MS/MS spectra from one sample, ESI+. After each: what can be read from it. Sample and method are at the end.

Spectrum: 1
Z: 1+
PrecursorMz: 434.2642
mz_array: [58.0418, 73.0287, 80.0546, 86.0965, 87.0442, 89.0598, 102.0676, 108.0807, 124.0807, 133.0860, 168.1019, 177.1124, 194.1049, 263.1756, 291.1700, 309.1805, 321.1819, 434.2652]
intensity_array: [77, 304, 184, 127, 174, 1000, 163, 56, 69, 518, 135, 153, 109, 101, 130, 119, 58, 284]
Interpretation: Composition C23H36N3O5+; not identified further. A better scan would help confirm this. Confidence 0.93. tR 228 s.
Peak assignments: m/z 73.0287 C3H5O2+; m/z 86.0965 C5H12N+; m/z 87.0442 C4H7O2+; m/z 108.0807 C7H10N+; m/z 168.1019 C9H14NO2+; m/z 194.1049 C10H14N2O2+•; m/z 263.1756 C15H23N2O2+; m/z 291.1700 C16H23N2O3+; m/z 309.1805 C16H25N2O4+; m/z 321.1819 C17H25N2O4+; m/z 434.2652 C23H36N3O5+ (precursor)

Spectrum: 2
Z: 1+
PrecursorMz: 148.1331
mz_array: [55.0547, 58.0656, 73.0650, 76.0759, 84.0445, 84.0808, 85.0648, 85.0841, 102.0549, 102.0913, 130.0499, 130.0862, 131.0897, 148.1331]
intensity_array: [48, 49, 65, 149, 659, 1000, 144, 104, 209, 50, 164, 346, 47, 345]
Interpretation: Composition C7H18NO2+; not identified further. tR 18 s.

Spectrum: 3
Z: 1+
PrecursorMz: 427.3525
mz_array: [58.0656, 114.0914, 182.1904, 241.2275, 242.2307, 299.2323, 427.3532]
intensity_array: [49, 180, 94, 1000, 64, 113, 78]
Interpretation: Best ion formula, uncertain: C24H47N2O4+. This ion alone may not settle the call. Confidence 0.54. tR 294 s.
Peak assignments: m/z 58.0656 C3H8N+; m/z 114.0914 C6H12NO+; m/z 182.1904 C12H24N+; m/z 241.2275 C14H29N2O+; m/z 299.2323 C16H31N2O3+; m/z 427.3532 C24H47N2O4+ (precursor)

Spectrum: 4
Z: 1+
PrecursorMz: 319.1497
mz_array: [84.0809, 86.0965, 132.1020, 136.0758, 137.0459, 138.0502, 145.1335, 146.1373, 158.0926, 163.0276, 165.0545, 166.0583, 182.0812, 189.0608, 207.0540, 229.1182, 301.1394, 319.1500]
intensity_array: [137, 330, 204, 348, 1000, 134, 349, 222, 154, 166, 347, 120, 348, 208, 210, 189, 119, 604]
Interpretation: Losses from the precursor: H2O to 301.1394. By mass alone: 145.1335 C7H17N2O+, 137.0459 C5H5N4O+, 136.0758 C8H10NO+, 132.1020 C6H14NO2+, 86.0965 C5H12N+, 84.0809 C5H10N+. No confident formula. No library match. tR 21 s.

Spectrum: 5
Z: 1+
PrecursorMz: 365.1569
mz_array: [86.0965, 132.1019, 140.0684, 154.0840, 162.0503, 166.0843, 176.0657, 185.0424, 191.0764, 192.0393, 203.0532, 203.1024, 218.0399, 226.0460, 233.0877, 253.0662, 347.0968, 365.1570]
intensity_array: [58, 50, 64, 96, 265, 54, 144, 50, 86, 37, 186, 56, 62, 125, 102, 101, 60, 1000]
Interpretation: By mass alone: 132.1019 C6H14NO2+, 86.0965 C5H12N+. No confident formula. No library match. tR 19 s.

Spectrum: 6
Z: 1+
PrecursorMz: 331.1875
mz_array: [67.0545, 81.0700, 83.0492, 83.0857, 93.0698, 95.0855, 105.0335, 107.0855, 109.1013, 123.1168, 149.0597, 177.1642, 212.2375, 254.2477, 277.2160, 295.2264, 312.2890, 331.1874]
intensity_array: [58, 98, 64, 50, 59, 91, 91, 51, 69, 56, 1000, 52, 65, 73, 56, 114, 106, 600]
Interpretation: Best ion formula, uncertain: C13H32O7P+. May be an in-source fragment. Confidence 0.85. tR 342 s.
Peak assignments: m/z 67.0545 C5H7+; m/z 81.0700 C6H9+; m/z 83.0492 C5H7O+; m/z 83.0857 C6H11+; m/z 93.0698 C7H9+; m/z 95.0855 C7H11+; m/z 105.0335 C7H5O+; m/z 107.0855 C8H11+; m/z 109.1013 C8H13+; m/z 123.1168 C9H15+; m/z 149.0597 C9H9O2+; m/z 177.1642 C13H21+; m/z 331.1874 C13H32O7P+ (precursor)

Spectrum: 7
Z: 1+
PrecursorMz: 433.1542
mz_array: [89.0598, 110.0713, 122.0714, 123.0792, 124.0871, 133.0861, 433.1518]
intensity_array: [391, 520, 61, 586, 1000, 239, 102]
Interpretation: By mass alone: 110.0713 C5H8N3+, 89.0598 C4H9O2+. Tentative formulas, best first: C20H25N4O5S+ 0.22. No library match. tR 58 s.

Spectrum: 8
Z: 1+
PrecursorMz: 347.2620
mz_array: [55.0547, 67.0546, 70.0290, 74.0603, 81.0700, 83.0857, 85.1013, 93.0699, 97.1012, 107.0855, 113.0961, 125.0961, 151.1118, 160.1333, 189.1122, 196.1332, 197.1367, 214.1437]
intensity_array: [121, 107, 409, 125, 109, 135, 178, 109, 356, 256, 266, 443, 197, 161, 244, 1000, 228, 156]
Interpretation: By mass alone: 125.0961 C8H13O+, 113.0961 C7H13O+, 107.0855 C8H11+, 97.1012 C7H13+, 93.0699 C7H9+, 85.1013 C6H13+, 83.0857 C6H11+, 81.0700 C6H9+, 74.0603 C3H8NO+, 70.0290 C3H4NO+, 67.0546 C5H7+, 55.0547 C4H7+. No confident formula. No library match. tR 279 s.

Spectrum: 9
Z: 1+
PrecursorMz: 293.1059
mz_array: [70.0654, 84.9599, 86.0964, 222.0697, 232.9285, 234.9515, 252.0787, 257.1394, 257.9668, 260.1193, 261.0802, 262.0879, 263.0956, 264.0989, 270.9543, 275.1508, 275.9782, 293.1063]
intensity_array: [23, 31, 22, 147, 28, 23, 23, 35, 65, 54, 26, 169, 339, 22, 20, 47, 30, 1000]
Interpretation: Losses from the precursor: CH2O to 263.0956. By mass alone: 86.0964 C5H12N+, 70.0654 C4H8N+. No confident formula. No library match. tR 59 s.

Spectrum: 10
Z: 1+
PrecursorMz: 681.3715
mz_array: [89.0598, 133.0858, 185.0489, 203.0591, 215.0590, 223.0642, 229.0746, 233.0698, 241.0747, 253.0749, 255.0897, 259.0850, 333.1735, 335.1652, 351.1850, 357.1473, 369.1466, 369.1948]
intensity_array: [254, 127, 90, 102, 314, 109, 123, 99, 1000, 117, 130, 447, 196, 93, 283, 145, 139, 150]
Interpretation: By mass alone: 89.0598 C4H9O2+. No confident formula. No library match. tR 327 s.

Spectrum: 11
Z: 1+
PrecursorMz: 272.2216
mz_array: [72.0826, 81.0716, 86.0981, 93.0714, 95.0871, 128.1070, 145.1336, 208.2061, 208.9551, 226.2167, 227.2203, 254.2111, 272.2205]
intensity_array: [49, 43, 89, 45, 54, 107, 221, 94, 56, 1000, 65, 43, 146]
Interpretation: C15H30NO3+; most likely C15H29NO3 as [M+H]+. No structure assigned. Confidence 0.83. tR 262 s.
Peak assignments: m/z 128.1070 C7H14NO+; m/z 208.2061 C14H26N+ (CH2O2 + H2O lost); m/z 226.2167 C14H28NO+ (CH2O2 lost); m/z 254.2111 C15H28NO2+ (H2O lost); m/z 272.2205 C15H30NO3+ (precursor)

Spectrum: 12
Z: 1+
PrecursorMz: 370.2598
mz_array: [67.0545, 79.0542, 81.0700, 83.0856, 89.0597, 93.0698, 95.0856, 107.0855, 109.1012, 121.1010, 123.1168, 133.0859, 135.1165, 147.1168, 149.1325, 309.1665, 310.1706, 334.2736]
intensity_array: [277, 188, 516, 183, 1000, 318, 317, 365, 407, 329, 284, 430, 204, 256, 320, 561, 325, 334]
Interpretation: Best ion formula, uncertain: C20H36NO5+. Confidence 0.57. tR 289 s.
Peak assignments: m/z 67.0545 C5H7+; m/z 79.0542 C6H7+; m/z 81.0700 C6H9+; m/z 83.0856 C6H11+; m/z 93.0698 C7H9+; m/z 95.0856 C7H11+; m/z 107.0855 C8H11+; m/z 109.1012 C8H13+; m/z 121.1010 C9H13+; m/z 123.1168 C9H15+; m/z 135.1165 C10H15+; m/z 147.1168 C11H15+; m/z 149.1325 C11H17+

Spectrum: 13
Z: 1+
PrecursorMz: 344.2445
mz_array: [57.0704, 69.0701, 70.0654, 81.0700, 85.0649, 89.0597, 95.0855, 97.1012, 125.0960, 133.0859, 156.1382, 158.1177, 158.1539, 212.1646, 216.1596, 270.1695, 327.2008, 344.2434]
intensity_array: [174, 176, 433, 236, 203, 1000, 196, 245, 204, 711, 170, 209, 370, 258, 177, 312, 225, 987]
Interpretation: By mass alone: 158.1177 C8H16NO2+, 97.1012 C7H13+, 95.0855 C7H11+, 89.0597 C4H9O2+, 85.0649 C5H9O+, 81.0700 C6H9+, 70.0654 C4H8N+, 69.0701 C5H9+, 57.0704 C4H9+. Tentative formulas, best first: C18H34NO5+ 0.39. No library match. tR 267 s.

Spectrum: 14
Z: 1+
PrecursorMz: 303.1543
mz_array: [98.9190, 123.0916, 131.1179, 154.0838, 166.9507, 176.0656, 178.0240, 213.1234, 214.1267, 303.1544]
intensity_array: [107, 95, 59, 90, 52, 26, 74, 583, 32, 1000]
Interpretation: Best ion formula, uncertain: C13H23N2O6+. Confidence 0.73. tR 17 s.
Peak assignments: m/z 123.0916 C7H11N2+; m/z 131.1179 C6H15N2O+; m/z 213.1234 C10H17N2O3+ (C3H6O3 lost); m/z 303.1544 C13H23N2O6+ (precursor)
Structure candidates for C13H22N2O6 [M+H]+, most likely first: Palythinol, COC1=C(NC(C)CO)CC(O)(CO)CC1=NCC(=O)O 0.16; COC1=C(NCCO)CC(O)(CO)CC1=[N+](C)CC(=O)[O-] 0.06; none of these 0.78

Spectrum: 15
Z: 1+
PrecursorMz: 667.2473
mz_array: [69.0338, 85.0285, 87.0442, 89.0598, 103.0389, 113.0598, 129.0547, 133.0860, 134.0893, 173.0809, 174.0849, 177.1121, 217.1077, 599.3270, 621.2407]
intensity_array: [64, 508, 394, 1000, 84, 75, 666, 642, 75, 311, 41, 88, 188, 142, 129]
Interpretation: Losses from the precursor: CH2O2 to 621.2407. By mass alone: 129.0547 C6H9O3+, 113.0598 C6H9O2+, 103.0389 C4H7O3+, 89.0598 C4H9O2+, 87.0442 C4H7O2+, 85.0285 C4H5O2+, 69.0338 C4H5O+. Tentative formulas, best first: C28H43O18+ 0.30. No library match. tR 181 s.

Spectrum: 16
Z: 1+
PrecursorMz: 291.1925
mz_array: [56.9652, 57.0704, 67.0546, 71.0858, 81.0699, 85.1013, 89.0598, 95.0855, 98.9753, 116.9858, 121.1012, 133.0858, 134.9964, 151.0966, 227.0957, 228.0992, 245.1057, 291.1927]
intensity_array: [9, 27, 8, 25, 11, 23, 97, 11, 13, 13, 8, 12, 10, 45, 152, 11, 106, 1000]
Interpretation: Composition C16H28NaO3+; not identified further. This ion alone may not settle the call. tR 362 s.

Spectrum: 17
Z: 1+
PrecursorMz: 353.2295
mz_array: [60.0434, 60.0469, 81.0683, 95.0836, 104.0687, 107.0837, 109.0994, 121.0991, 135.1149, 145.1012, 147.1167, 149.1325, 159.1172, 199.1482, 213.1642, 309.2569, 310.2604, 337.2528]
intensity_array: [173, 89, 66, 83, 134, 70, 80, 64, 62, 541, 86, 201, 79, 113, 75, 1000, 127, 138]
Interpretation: Best ion formula, uncertain: C18H34NaO5+. This ion alone may not settle the call. Some main peaks are unassigned, so the spectrum may be mixed. tR 324 s.

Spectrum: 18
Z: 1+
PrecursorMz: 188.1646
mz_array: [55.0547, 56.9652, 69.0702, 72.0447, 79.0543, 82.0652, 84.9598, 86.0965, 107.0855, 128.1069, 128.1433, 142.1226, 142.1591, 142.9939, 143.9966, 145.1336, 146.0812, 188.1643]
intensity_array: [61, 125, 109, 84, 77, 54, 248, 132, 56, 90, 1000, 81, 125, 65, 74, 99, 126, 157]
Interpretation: C10H22NO2+; most likely C10H21NO2 as [M+H]+. No structure assigned. Confidence 0.83. tR 209 s.
Peak assignments: m/z 55.0547 C4H7+; m/z 69.0702 C5H9+; m/z 72.0447 C3H6NO+; m/z 79.0543 C6H7+; m/z 82.0652 C5H8N+; m/z 86.0965 C5H12N+; m/z 107.0855 C8H11+ (C2H11NO2 lost); m/z 128.1069 C7H14NO+ (C3H8O lost); m/z 128.1433 C8H18N+ (C2H4O2 lost); m/z 142.1226 C8H16NO+ (C2H6O lost); m/z 142.1591 C9H20N+ (CH2O2 lost); m/z 188.1643 C10H22NO2+ (precursor)

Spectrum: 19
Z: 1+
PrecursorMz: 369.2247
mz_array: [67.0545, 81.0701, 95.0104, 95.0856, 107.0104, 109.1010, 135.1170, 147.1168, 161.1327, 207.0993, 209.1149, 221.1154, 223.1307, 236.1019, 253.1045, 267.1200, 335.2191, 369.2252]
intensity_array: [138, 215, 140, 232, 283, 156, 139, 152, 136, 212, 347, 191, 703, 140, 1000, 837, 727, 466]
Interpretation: Best ion formula, uncertain: C18H34NaO6+. Confidence 0.59. tR 337 s.
Peak assignments: m/z 67.0545 C5H7+; m/z 81.0701 C6H9+; m/z 95.0104 C3H4NaO2+; m/z 95.0856 C7H11+; m/z 107.0104 C4H4NaO2+; m/z 109.1010 C8H13+; m/z 135.1170 C10H15+; m/z 147.1168 C11H15+; m/z 161.1327 C12H17+; m/z 207.0993 C10H16NaO3+; m/z 209.1149 C10H18NaO3+; m/z 221.1154 C11H18NaO3+; m/z 223.1307 C11H20NaO3+; m/z 253.1045 C11H18NaO5+; m/z 267.1200 C12H20NaO5+; m/z 369.2252 C18H34NaO6+ (precursor)
Structure candidates for C18H34O6 [M+Na]+, most likely first: Phloionic acid, O=C(O)CCCCCCCC(O)C(O)CCCCCCCC(=O)O 0.14; none of these 0.86

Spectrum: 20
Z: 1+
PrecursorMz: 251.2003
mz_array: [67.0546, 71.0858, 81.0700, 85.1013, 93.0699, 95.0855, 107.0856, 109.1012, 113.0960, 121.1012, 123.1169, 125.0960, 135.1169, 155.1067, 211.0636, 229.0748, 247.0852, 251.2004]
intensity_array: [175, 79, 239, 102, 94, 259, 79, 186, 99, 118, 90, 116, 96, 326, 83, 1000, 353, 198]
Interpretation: Composition C16H27O2+; not identified further. Confidence 0.98. tR 362 s.
Peak assignments: m/z 67.0546 C5H7+; m/z 71.0858 C5H11+; m/z 81.0700 C6H9+; m/z 85.1013 C6H13+; m/z 93.0699 C7H9+; m/z 95.0855 C7H11+; m/z 107.0856 C8H11+; m/z 109.1012 C8H13+; m/z 113.0960 C7H13O+; m/z 121.1012 C9H13+; m/z 123.1169 C9H15+; m/z 125.0960 C8H13O+; m/z 135.1169 C10H15+; m/z 155.1067 C9H15O2+ (C7H12 lost); m/z 251.2004 C16H27O2+ (precursor)

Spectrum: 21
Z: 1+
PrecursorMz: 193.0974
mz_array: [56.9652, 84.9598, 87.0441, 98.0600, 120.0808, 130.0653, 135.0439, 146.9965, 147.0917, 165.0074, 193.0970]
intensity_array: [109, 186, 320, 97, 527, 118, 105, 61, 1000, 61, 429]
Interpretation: C10H13N2O2+; most likely C10H12N2O2 as [M+H]+. No structure assigned. Confidence 0.78. tR 48 s.
Peak assignments: m/z 87.0441 C4H7O2+; m/z 98.0600 C5H8NO+ (C5H5NO lost); m/z 120.0808 C8H10N+ (C2H3NO2 lost); m/z 130.0653 C9H8N+ (CH5NO2 lost); m/z 135.0439 C8H7O2+ (C2H6N2 lost); m/z 147.0917 C9H11N2+ (CH2O2 lost); m/z 193.0970 C10H13N2O2+ (precursor)

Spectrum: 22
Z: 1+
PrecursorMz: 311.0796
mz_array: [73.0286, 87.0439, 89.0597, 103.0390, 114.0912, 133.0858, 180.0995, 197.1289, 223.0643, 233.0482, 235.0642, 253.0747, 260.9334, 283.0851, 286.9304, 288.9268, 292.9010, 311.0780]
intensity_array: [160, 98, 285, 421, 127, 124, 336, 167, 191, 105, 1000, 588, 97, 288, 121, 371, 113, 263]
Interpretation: Losses from the precursor: CO to 283.0851. By mass alone: 103.0390 C4H7O3+, 89.0597 C4H9O2+, 87.0439 C4H7O2+, 73.0286 C3H5O2+. No confident formula. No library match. tR 108 s.

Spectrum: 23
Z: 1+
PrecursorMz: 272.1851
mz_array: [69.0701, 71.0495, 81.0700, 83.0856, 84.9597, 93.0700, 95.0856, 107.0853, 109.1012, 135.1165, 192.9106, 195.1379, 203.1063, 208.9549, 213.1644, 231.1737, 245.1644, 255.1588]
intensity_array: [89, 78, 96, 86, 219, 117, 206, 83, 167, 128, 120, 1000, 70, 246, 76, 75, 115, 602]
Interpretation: C14H26NO4+; most likely C14H22O4 as [M+NH4]+. No structure assigned. Confidence 0.89. tR 283 s.
Peak assignments: m/z 69.0701 C5H9+; m/z 71.0495 C4H7O+; m/z 81.0700 C6H9+; m/z 83.0856 C6H11+; m/z 93.0700 C7H9+; m/z 95.0856 C7H11+; m/z 107.0853 C8H11+; m/z 109.1012 C8H13+; m/z 135.1165 C10H15+; m/z 195.1379 C12H19O2+ (C2H7NO2 lost); m/z 255.1588 C14H23O4+ (NH3 lost)

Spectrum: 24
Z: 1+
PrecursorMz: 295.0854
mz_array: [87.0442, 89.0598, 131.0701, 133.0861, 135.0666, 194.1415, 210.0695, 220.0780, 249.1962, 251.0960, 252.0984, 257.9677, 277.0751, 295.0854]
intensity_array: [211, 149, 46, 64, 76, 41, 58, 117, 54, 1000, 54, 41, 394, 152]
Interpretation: C12H15N4O3S+; most likely C12H14N4O3S as [M+H]+. No structure assigned. Confidence 0.86. tR 149 s.
Peak assignments: m/z 87.0442 C4H7O2+; m/z 131.0701 C6H11O3+; m/z 135.0666 C6H7N4+; m/z 210.0695 C9H12N3OS+ (C3H3NO2 lost); m/z 251.0960 C11H15N4OS+ (CO2 lost); m/z 277.0751 C12H13N4O2S+ (H2O lost); m/z 295.0854 C12H15N4O3S+ (precursor)

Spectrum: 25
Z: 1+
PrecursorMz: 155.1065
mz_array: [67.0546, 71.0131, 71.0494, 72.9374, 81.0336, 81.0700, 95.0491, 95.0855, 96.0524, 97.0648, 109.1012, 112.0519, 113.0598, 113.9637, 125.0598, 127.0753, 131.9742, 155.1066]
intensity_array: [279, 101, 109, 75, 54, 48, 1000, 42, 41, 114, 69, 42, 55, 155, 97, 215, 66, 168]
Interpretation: C9H15O2+; most likely C9H14O2 as [M+H]+. No structure assigned. Confidence 0.82. tR 363 s.
Peak assignments: m/z 67.0546 C5H7+ (C4H8O2 lost); m/z 71.0131 C3H3O2+ (C6H12 lost); m/z 71.0494 C4H7O+ (C5H8O lost); m/z 81.0336 C5H5O+ (C4H10O lost); m/z 81.0700 C6H9+ (C3H6O2 lost); m/z 95.0491 C6H7O+ (C3H8O lost); m/z 95.0855 C7H11+ (C2H4O2 lost); m/z 97.0648 C6H9O+ (C3H6O lost); m/z 109.1012 C8H13+ (CH2O2 lost); m/z 113.0598 C6H9O2+ (C3H6 lost); m/z 125.0598 C7H9O2+ (C2H6 lost); m/z 127.0753 C7H11O2+ (C2H4 lost); m/z 155.1066 C9H15O2+ (precursor)

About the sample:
Organism: Homo sapiens
Mass spectrometer: Q Exactive
Study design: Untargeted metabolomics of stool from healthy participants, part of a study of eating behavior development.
Clinical group: healthy
Material: stool
Extract: ethanol-water (9:1)
Method: C18 RP-UHPLC, Q Exactive, positive mode
Project: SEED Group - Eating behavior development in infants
Tags: Metabolomics
Repository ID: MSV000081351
